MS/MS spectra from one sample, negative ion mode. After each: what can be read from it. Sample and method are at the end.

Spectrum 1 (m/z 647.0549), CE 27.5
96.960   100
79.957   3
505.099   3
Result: Likely inorganic or metal-containing ion. Confidence 0.80.

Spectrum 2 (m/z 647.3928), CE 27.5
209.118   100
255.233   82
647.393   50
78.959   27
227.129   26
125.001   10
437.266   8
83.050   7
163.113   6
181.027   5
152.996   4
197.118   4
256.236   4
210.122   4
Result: Fragment formulas: 255.233 C16H31O2-, 209.118 C12H17O3-, 78.959 O3P-. Tentatively the lipid PA 28:2 (C31H57O8P, [M+CH3COO]-). Confidence 0.58.

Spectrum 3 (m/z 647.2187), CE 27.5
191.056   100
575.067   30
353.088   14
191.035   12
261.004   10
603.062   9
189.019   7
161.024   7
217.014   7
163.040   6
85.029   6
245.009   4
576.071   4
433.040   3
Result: Fragment formulas: 353.088 C16H17O9-, 191.056 C7H11O6-, 191.035 C10H7O4-. Ion formula probably C28H39O17-. Confidence 0.68.

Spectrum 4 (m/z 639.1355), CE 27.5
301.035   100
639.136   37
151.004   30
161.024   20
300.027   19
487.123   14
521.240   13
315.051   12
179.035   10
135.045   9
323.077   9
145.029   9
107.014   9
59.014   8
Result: Fragment formulas: 323.077 C15H15O8-, 315.051 C16H11O7-, 301.035 C15H9O7-, 179.035 C9H7O4-, 161.024 C9H5O3-, 135.045 C8H7O2-. Tentatively COc1cc(C=CC(=O)OCC2OC(Oc3cc(O)c4c(=O)c(O)c(-c5ccc(O)c(O)c5)oc4c3)C(O)C(O)C2O)ccc1O or a related isomer (C31H28O15, [M-H]-). Class: Flavonoids. Confidence 0.51.
Ranked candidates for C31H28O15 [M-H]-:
COc1cc(C=CC(=O)OCC2OC(Oc3cc(O)c4c(=O)c(O)c(-c5ccc(O)c(O)c5)oc4c3)C(O)C(O)C2O)ccc1O 0.28
Quercetin-3-O-(6"-feruloyl)-.beta.-galactopyranoside, COc1cc(C=CC(=O)OCC2OC(Oc3c(-c4ccc(O)c(O)c4)oc4cc(O)cc(O)c4c3=O)C(O)C(O)C2O)ccc1O 0.06
none of these 0.66

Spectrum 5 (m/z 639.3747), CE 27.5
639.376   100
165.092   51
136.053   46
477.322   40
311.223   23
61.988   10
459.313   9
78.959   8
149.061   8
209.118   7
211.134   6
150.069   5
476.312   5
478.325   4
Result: Losses from the precursor: C6H10O5 to 477.322, C6H12O6 to 459.313. No formula scored well. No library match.

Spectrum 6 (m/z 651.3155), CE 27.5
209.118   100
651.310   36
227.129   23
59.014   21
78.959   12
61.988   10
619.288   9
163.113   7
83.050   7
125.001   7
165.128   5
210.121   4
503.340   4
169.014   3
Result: Small ions: 163.113 C11H15O-, 83.050 C5H7O-, 59.014 C2H3O2-. No formula scored well. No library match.

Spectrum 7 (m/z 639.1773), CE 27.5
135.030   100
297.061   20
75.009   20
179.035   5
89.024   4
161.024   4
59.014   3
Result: Tentative formulas, best first: C25H35O19- (100% of fragment height); C38H27N2O8- (100% of fragment height). Assuming C25H35O19-: fragment formulas: 297.061 C13H13O8-, 179.035 C9H7O4-, 135.030 C4H7O5-, 75.009 C2H3O3-. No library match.

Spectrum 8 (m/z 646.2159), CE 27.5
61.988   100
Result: Ion formula probably C32H32N5O10-. Confidence 0.54.

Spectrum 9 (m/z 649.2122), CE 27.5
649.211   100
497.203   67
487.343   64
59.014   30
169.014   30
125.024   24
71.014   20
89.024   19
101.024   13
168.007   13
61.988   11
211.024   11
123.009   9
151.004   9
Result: Small ions: 125.024 C6H5O3-, 71.014 C3H3O2-, 59.014 C2H3O2-. No formula scored well. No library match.

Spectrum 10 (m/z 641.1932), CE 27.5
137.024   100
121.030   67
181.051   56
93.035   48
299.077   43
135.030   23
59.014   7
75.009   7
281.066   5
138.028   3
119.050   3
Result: Tentative formulas, best first: C25H37O19- (92% of fragment height); C38H29N2O8- (94% of fragment height). Assuming C25H37O19-: peaks explained: 299.077 C13H15O8-, 181.051 C9H9O4-, 137.024 C7H5O3-, 135.030 C4H7O5-, 121.030 C7H5O2-, 93.035 C6H5O-. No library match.

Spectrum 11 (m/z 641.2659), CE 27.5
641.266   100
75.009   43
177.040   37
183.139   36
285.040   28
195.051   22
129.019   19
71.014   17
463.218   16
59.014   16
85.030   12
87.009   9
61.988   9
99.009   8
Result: Small ions: 129.019 C5H5O4-, 75.009 C2H3O3-, 71.014 C3H3O2-. No formula scored well. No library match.

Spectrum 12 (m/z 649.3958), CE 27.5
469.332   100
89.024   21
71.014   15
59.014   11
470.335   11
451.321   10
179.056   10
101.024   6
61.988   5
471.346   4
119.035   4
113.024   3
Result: Losses from the precursor: C6H12O6 to 469.332. Small ions: 89.024 C3H5O3-, 71.014 C3H3O2-, 59.014 C2H3O2-. Often a marker: 89.024 (lactate); isomers are possible. No formula scored well. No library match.

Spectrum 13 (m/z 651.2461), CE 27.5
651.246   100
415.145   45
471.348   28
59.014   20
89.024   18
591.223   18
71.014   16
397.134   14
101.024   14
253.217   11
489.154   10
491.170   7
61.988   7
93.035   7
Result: Small ions: 89.024 C3H5O3-, 71.014 C3H3O2-, 59.014 C2H3O2-. Often a marker: 89.024 (lactate); isomers are possible. No formula scored well. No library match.

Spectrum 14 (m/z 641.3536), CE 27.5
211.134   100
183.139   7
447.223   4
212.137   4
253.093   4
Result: Tentative formulas, best first: C33H53O12- (88% of fragment height). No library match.

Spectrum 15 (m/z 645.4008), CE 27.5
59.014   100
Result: Ion formula probably C37H57O9-. Confidence 0.83.
Ranked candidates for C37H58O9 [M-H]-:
Fruticoside E, C=C(CCC(C(=O)O)C1CCC2C3=CCC4C(C)C(OC5OC(C)C(O)C(O)C5O)C(OC(C)=O)CC4(C)C3CCC21C)C(C)C 0.20
none of these 0.80

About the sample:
Source given for the study: Rosa multiflora
MS platform: Q Exactive
Dataset: Reference metabolome of Rosa multiflora, several tissues, redundant spectra removed
